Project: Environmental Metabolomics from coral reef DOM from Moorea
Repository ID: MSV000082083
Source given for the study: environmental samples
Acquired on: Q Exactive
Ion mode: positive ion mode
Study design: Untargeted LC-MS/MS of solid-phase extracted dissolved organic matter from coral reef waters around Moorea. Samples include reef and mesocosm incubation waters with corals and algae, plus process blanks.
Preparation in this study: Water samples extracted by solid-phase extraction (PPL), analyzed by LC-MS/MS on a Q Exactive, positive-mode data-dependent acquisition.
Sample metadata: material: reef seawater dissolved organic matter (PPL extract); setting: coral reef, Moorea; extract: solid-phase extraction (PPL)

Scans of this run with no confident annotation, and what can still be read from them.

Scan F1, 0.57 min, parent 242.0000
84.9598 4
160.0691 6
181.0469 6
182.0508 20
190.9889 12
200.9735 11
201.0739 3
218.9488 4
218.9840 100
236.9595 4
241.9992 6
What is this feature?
Likely inorganic or metal-containing ion.

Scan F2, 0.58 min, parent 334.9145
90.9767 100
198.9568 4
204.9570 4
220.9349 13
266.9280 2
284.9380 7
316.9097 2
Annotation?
Likely inorganic or metal-containing ion.

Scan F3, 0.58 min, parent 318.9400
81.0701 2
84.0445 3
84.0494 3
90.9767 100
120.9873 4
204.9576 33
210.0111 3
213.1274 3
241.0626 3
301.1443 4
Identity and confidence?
Likely inorganic or metal-containing ion.

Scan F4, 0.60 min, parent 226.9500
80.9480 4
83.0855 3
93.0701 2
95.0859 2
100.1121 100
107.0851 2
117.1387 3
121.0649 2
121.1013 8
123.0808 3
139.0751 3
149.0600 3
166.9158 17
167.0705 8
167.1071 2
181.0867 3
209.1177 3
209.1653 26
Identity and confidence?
Likely inorganic or metal-containing ion. This scan alone may not settle the call.

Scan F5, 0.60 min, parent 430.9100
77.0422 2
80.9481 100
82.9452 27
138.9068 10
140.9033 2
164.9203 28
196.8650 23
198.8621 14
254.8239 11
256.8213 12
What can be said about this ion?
Likely inorganic or metal-containing ion.

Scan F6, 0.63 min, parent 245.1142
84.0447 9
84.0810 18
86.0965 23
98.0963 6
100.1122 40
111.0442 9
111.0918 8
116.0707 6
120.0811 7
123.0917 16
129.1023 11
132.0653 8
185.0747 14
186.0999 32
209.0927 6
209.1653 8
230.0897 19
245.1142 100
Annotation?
Precursor loses 2 H2O to 209.0927, C5H7NO3 to 116.0707. Small ions: 132.0653 C5H10NO3+, 129.1023 C6H13N2O+, 123.0917 C7H11N2+, 116.0707 C5H10NO2+, 111.0918 C6H11N2+, 111.0442 C6H7O2+, 100.1122 C6H14N+, 98.0963 C6H12N+, 86.0965 C5H12N+, 84.0810 C5H10N+, 84.0447 C4H6NO+. Commonly read as 86.0965 (leucine or isoleucine immonium), 84.0810 (lysine or pipecolate immonium), 84.0447 (glutamate or glutamine fragment), though other structures fit. No confident formula. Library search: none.

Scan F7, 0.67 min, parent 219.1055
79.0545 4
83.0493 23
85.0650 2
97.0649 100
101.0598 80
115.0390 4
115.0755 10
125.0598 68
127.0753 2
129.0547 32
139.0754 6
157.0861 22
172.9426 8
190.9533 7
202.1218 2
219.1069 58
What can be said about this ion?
Small ions: 157.0861 C8H13O3+, 129.0547 C6H9O3+, 115.0755 C6H11O2+, 101.0598 C5H9O2+, 97.0649 C6H9O+, 83.0493 C5H7O+. Ranked ion formulas (unconfirmed): C10H19O3S+ (83% of fragment height). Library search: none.

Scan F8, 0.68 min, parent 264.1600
85.0286 2 C4H5O2+
160.1119 1 C11H14N+
190.0863 1 C11H12NO2+ (C4H10O lost)
190.1226 1 C12H16NO+ (C3H6O2 lost)
202.1228 1 C13H16NO+ (C2H6O2 lost)
204.1028 1 C12H14NO2+ (C3H8O lost)
204.1380 1 C13H18NO+ (C2H4O2 lost)
218.1178 2 C13H16NO2+ (C2H6O lost)
218.1543 1 C14H20NO+ (CH2O2 lost)
220.1336 1 C13H18NO2+ (C2H4O lost)
222.1120 1 C12H16NO3+ (C3H6 lost)
228.1019 1
232.1169 1
246.1117 4
246.1496 3 C15H20NO2+ (H2O lost)
264.1595 100 precursor
What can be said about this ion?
Composition C15H22NO3+; not identified further.

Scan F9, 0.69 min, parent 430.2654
81.0337 24 C5H5O+
83.0494 17 C5H7O+
87.0442 35 C4H7O2+
89.0599 32 C4H9O2+
95.0492 20 C6H7O+
99.0441 35 C5H7O2+
111.0442 78 C6H7O2+
113.0597 29 C6H9O2+
129.0547 16 C6H9O3+
133.0859 16 C6H13O3+
137.0599 18 C8H9O2+
151.0964 10 C6H15O4+
155.0704 100 C8H11O3+
173.0809 17 C8H13O4+
199.0964 40 C10H15O4+
217.1069 10 C10H17O5+
279.1438 10
385.2069 66 C16H33O10+ (C2H7N lost)
What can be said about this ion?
Ion C18H40NO10+, likely [M+NH4]+ of C18H36O10; structure open. This scan alone may not settle the call.

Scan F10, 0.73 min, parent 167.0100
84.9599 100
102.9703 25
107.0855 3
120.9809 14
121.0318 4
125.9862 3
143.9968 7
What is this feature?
Reads as calcium adduct ion (CaC3H8N2O2Na+).

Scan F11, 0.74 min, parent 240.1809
84.0806 3
89.0598 50 C4H9O2+
105.0698 9 C8H9+
107.0701 3
111.0440 2
133.0859 29
151.0964 9 C6H15O4+ (piece *OCCOCCOCCO)
155.0336 2
177.0910 2
177.1123 3
180.1018 3
180.1373 3
195.1232 100 C8H19O5+ (C2H7N lost)
204.1390 3
222.1490 7
222.1854 2
Annotation?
Likely 3,6,9,12-Tetraoxatetradecan-1-ol, CCOCCOCCOCCOCCO (C10H22O5, [M+NH4]+). Class: Organooxygen compounds.
Possible structures for C10H22O5 [M+NH4]+ (probability): 3,6,9,12-Tetraoxatetradecan-1-ol, CCOCCOCCOCCOCCO, p=0.71; not listed, p=0.29

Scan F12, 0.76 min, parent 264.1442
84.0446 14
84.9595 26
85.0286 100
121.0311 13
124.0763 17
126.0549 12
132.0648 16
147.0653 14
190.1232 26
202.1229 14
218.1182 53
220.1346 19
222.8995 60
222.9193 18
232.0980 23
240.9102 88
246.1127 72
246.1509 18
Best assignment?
Composition C11H22NO6+; not identified further. This scan alone may not settle the call.

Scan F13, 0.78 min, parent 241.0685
93.0699 13 C7H9+
95.0854 25 C7H11+
101.0598 27 C5H9O2+
107.0856 33
121.1012 29
135.0803 33
135.1171 25
149.0968 22
159.0655 29 C7H11O4+ (C2H3NaO2 lost)
163.0756 26
163.1123 13
177.0907 25
181.0473 100 C7H10NaO4+ (C2H4O2 lost)
181.0859 31
195.1013 20
223.1127 13
223.1333 20
241.0678 84 precursor
Annotation?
[M+Na]+ of C9H14O6; a weak lead is triacetin, CC(=O)OCC(COC(C)=O)OC(C)=O or something close to it.

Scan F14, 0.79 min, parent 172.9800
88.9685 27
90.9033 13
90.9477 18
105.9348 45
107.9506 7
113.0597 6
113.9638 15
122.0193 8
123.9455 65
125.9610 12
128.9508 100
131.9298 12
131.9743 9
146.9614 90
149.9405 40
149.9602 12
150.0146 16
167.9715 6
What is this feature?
Likely inorganic or metal-containing ion.

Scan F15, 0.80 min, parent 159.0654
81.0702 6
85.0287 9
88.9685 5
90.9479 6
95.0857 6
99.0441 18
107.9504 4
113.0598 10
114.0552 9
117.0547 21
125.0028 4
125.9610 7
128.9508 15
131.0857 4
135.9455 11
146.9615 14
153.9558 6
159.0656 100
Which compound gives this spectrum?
Composition C7H11O4+; not identified further. Possibly formed in the source.

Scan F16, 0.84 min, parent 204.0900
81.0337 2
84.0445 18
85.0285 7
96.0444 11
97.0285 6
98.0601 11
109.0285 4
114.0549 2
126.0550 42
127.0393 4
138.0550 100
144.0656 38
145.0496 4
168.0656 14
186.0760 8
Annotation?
Small ions: 138.0550 C7H8NO2+, 98.0601 C5H8NO+, 96.0444 C5H6NO+, 84.0445 C4H6NO+. Commonly read as 84.0445 (glutamate or glutamine fragment), though other structures fit. No confident formula. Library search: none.

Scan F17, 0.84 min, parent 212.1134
84.0809 4
85.0285 100 C4H5O2+
91.0390 4
97.0285 10 C5H5O2+
99.0441 6 C5H7O2+
103.0391 3
109.0286 2
121.0318 5
127.0390 53 C6H7O3+ (CH11NO3 lost)
145.0496 60 C6H9O4+ (CH9NO2 lost)
163.0602 19 C6H11O5+ (CH7NO lost)
167.0369 3
180.0879 6
Which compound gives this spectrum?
[M+NH4]+ of C7H14O6; a weak lead is Methyl beta-galactoside, COC1OC(CO)C(O)C(O)C1O or something close to it. Class: Organooxygen compounds.
Possible structures for C7H14O6 [M+NH4]+ (probability): Methyl beta-galactoside, COC1OC(CO)C(O)C(O)C1O, p=0.51; 1-(5-hydroxy-4-methoxy-1,3-dioxan-2-yl)ethane-1,2-diol, COC1OC(C(O)CO)OCC1O, p=0.11; not listed, p=0.38

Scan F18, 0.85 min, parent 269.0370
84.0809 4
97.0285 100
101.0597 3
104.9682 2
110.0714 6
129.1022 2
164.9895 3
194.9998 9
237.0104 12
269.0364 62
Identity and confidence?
Precursor loses CH4O to 237.0104. Ranked ion formulas (unconfirmed): C16H10ClO2+ (60% of fragment height). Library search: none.

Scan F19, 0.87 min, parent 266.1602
84.0443 3 C4H6NO+
84.0809 10 C5H10N+
86.0966 5 C5H12N+
97.0284 4 C5H5O2+
101.0596 5 C5H9O2+
103.0390 18 C4H7O3+
110.0713 5
111.0439 2 C6H7O2+
115.0392 2 C5H7O3+
120.0810 4 C8H10N+
129.1025 6
145.0495 2 C6H9O4+
175.0605 2
198.1123 4 C10H16NO3+ (CH8O3 lost)
220.0972 4
248.0923 4
248.1311 4
266.1589 100 precursor
Best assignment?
Best ion formula, uncertain: C11H24NO6+. This scan alone may not settle the call.

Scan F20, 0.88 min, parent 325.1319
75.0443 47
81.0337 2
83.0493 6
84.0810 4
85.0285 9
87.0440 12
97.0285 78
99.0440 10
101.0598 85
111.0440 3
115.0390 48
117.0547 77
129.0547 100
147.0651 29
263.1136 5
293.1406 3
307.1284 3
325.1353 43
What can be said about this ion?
Small ions: 147.0651 C6H11O4+, 129.0547 C6H9O3+, 117.0547 C5H9O3+, 115.0390 C5H7O3+, 101.0598 C5H9O2+, 99.0440 C5H7O2+, 97.0285 C5H5O2+, 87.0440 C4H7O2+, 85.0285 C4H5O2+, 83.0493 C5H7O+, 75.0443 C3H7O2+. Ranked ion formulas (unconfirmed): C13H25O7S+ (85% of fragment height). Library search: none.

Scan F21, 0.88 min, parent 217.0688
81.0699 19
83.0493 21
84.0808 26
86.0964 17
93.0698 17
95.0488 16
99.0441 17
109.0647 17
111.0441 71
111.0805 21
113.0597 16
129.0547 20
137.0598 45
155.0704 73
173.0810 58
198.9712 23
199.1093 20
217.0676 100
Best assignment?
Small ions: 173.0810 C8H13O4+, 155.0704 C8H11O3+, 137.0598 C8H9O2+, 129.0547 C6H9O3+, 113.0597 C6H9O2+, 111.0805 C7H11O+, 111.0441 C6H7O2+, 109.0647 C7H9O+, 99.0441 C5H7O2+, 95.0488 C6H7O+, 93.0698 C7H9+, 83.0493 C5H7O+, 81.0699 C6H9+. No confident formula. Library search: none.

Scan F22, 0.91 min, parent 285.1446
84.0810 2 C5H10N+
97.0285 4 C5H5O2+
110.0712 1
138.0547 1 C7H8NO2+
178.0861 1 C10H12NO2+
195.1131 1 C10H15N2O2+ (C3H6O3 lost)
197.0922 11 C9H13N2O3+ (C4H8O2 lost)
224.1159 5 C11H16N2O3+•
225.1238 7 C11H17N2O3+ (piece *N=C1CC(O)(CO)CC(NC=CC)=C1OC)
226.1317 4 C11H18N2O3+•
239.1031 9 C11H15N2O4+ (C2H6O lost)
239.1392 6 C12H19N2O3+ (CH2O2 lost)
249.1233 1 C13H17N2O3+ (2 H2O lost)
252.1107 9 C12H16N2O4+•
253.1173 2
267.0953 1
270.1211 14 C12H18N2O5+•
285.1443 100 precursor
Identity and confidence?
Likely Palythene, CC=CNC1=C(OC)C(=NCC(=O)O)CC(O)(CO)C1 (C13H20N2O5, [M+H]+). Class: Carboxylic acids and derivatives.
Possible structures for C13H20N2O5 [M+H]+ (probability): Palythene, CC=CNC1=C(OC)C(=NCC(=O)O)CC(O)(CO)C1, p=0.75; not listed, p=0.25

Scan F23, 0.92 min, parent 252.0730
84.0809 2
86.0968 1
117.0545 2
136.0619 60 C5H6N5+ protonated adenine
148.0619 3 C6H6N5+
162.0775 55 C7H8N5+ (C2H2O4 lost)
176.1066 1
177.1151 2
188.0567 18 C8H6N5O+ (CH2O2 + H2O lost)
192.0153 2
192.0517 29 C7H6N5O2+ (piece *C(Nc1ncnc2[nH]cnc12)C(=O)O)
206.0674 18 C8H8N5O2+ (CH2O2 lost)
216.0520 2
234.0622 18 C9H8N5O3+ (H2O lost)
234.1117 4
252.0726 100 precursor
Which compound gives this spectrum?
Likely 2-(9H-purin-6-ylamino)butanedioic acid, O=C(O)CC(Nc1ncnc2[nH]cnc12)C(=O)O (C9H9N5O4, [M+H]+). Class: Carboxylic acids and derivatives.
Possible structures for C9H9N5O4 [M+H]+ (probability): 2-(9H-purin-6-ylamino)butanedioic acid, O=C(O)CC(Nc1ncnc2[nH]cnc12)C(=O)O, p=0.70; not listed, p=0.30

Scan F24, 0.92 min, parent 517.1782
84.0445 57 C4H6NO+
102.0550 36 C4H8NO2+
122.0601 16 C7H8NO+
130.0500 100 C5H8NO3+
147.0765 40 C5H11N2O3+
150.0552 21 C8H8NO2+
168.0656 86 C8H10NO3+
195.0767 24 C9H11N2O3+
196.0605 47 C9H10NO4+
213.0870 56 C9H13N2O4+
214.0716 15 C9H12NO5+
241.0821 54 C10H13N2O5+
259.0927 58 C10H15N2O6+
325.1037 16 C14H17N2O7+
342.1297 20 C14H20N3O7+
453.1617 21 C19H25N4O9+ (CH2O2 + H2O lost)
454.1458 14 C19H24N3O10+ (CH5NO2 lost)
471.1723 38 C19H27N4O10+ (CH2O2 lost)
Best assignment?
Best ion formula, uncertain: C20H29N4O12+. Class: Carboxylic acids and derivatives.

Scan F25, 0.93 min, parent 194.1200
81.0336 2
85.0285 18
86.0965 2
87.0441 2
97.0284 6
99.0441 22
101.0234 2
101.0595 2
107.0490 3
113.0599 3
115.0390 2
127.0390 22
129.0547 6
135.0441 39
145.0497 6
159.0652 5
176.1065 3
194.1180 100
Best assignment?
No confident formula. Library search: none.
